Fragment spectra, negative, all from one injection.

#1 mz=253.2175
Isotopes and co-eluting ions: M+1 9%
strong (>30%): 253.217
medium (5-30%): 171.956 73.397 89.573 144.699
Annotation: Ion formula probably C16H29O2-. A better scan would help confirm this. Retention 12.0 min. CE 77.

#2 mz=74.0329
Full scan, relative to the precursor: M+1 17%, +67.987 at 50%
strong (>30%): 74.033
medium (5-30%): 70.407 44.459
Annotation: Ion formula probably C3H5O2-. The selected precursor is its M+1 isotope peak. Retention 12.0 min. CE 77.

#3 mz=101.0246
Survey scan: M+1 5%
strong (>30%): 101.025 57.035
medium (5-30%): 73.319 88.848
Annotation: Likely formula C4H6O3 ([M-H]-, ion C4H5O3-). A better scan would help confirm this. Estimated probability 0.73. Retention 12.1 min. CE 77.
Fragment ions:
  57.035 C3H5O- (CO2 lost)
  101.025 C4H5O3- (precursor)
Candidates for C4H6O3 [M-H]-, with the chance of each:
  Acetoacetic acid, CC(=O)CC(=O)O: 0.27
  Succinic acid semialdehyde, O=CCCC(=O)O: 0.06
  T-HCA, O=C(O)C=CCO: 0.06
  not listed: 0.61

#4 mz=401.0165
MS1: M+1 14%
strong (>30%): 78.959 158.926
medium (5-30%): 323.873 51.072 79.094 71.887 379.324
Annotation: [M-H]- of C10H16N2O11P2; best candidate, uncertain: TDP, Cc1cn(C2CC(O)C(COP(=O)(O)OP(=O)(O)O)O2)c(=O)[nH]c1=O. A better scan would help confirm this. Estimated probability 0.57. Retention 12.0 min. CE 77.
Fragment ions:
  78.959 O3P-
Candidates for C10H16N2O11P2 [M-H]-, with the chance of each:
  TDP, Cc1cn(C2CC(O)C(COP(=O)(O)OP(=O)(O)O)O2)c(=O)[nH]c1=O: 0.57
  Thymidine-3',5'-diphosphate, Cc1cn(C2CC(OP(=O)(O)O)C(COP(=O)(O)O)O2)c(=O)[nH]c1=O: 0.14
  Cc1cn(C2CC(OP(=O)(O)OP(=O)(O)O)C(CO)O2)c(=O)[nH]c1=O: 0.11
  not listed: 0.18

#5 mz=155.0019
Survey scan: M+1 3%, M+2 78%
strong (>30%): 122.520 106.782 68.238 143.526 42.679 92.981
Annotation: Ion formula probably C3H7O5S-. A better scan would help confirm this. Much of the strong signal is not assigned to this ion. Retention 12.0 min. CE 77.

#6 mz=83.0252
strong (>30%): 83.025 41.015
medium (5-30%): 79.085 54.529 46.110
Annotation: Ion formula C3H3N2O-; adduct and structure open. Estimated probability 1.00. Retention 12.0 min. CE 77.

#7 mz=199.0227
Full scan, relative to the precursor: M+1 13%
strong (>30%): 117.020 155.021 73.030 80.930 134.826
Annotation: Ion formula probably C6H8NaO6-. This ion alone may not settle the call. Estimated probability 0.73. Retention 12.0 min. CE 77.
Fragment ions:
  73.030 C3H5O2-
  117.020 C4H5O4- (C2H3NaO2 lost)

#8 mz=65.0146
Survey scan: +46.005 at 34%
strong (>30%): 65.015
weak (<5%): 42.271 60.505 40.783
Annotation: Ion formula probably C3HN2-. A better scan would help confirm this. Retention 12.1 min. CE 77.

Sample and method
Organism or sample type: Escherichia coli
Mass spectrometer: Thermo Orbitrap Exploris 240
Run details: material: bacterial cell pellet; treatment: untreated growth control; strain: clinical isolate; time: 0 h
Dataset: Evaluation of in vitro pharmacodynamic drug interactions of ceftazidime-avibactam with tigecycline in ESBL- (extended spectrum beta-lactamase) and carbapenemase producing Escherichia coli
